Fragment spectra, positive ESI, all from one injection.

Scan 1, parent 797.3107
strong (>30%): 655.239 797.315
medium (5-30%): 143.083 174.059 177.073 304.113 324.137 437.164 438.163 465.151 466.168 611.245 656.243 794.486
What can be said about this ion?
Best ion formula, uncertain: C40H50N6NaO6S2+. Another ion of the same compound would help confirm this. Confidence 0.61. Elutes at 4.2 min.

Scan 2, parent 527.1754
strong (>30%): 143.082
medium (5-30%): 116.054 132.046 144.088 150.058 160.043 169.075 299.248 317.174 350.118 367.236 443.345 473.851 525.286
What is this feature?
No annotation. Elutes at 4.3 min.

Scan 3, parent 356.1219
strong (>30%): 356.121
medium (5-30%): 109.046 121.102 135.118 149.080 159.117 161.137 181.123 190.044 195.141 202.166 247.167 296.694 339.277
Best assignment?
Ranked ion formulas (unconfirmed): C16H20F2N3O2S+ 0.27. Elutes at 4.3 min.

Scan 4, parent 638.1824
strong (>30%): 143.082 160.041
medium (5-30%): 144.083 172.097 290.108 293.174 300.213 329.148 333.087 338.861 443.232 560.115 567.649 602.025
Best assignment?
By mass alone: 172.097 C8H14NO3+. Elutes at 4.3 min.

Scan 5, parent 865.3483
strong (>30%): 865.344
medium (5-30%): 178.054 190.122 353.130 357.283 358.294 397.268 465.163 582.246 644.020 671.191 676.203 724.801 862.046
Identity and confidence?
No annotation. Elutes at 4.6 min.

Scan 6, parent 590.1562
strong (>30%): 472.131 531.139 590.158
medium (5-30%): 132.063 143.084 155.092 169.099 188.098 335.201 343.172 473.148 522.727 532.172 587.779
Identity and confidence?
By mass alone: 143.084 C11H11+. Elutes at 5.0 min.

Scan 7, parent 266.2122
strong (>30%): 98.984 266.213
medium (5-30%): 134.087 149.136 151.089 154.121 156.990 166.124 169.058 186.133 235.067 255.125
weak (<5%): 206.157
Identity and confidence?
Best ion formula, uncertain: C16H28NO2+. This scan alone may not settle the call. Elutes at 5.4 min.

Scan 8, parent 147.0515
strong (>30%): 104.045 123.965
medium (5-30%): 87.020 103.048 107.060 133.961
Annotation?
Neutral losses: HNCO to 104.045. By mass alone: 107.060 C6H7N2+. Elutes at 9.3 min.

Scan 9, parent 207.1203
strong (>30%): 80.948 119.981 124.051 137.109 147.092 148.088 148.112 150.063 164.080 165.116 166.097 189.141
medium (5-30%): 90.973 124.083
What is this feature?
Unknown. Elutes at 10.2 min.

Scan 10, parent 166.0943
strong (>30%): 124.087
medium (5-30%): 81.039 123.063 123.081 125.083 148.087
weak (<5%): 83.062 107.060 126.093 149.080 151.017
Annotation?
Ranked ion formulas (unconfirmed): C6H13N3NaO+ 0.09. Elutes at 10.5 min.

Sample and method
Organism or sample type: Homo sapiens
MS platform: maXis impact HD
Preparation in this study: Fecal swabs extracted with 90% ethanol, sonicated, dried and resuspended. Reverse-phase UHPLC (Kinetex C18) with a Bruker maXis Impact HD qTOF, positive ESI, data-dependent MS/MS, 13 min gradient.
Method: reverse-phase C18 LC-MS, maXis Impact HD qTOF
Extract: 90% ethanol-water
Material: stool (fecal swab)
Dataset: American Gut Phase 1 - Metabolomics
Tags: human, stool, fecal, metabolome
Accession: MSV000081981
